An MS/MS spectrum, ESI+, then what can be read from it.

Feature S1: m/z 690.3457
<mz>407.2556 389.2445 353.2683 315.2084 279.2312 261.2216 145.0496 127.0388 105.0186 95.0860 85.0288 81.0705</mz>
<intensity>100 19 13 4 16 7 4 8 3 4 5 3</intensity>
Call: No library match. Tentative formulas, best first: C29H57NO15P+ (97% of fragment height). Low-mass fragments fit 85.0288 C4H5O2+. Observed at 6.2 min.

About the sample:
Organism: Aloe vera
Acquired on: Orbitrap Fusion
Setting: botanical garden, adult live plants
Material: flower
Project: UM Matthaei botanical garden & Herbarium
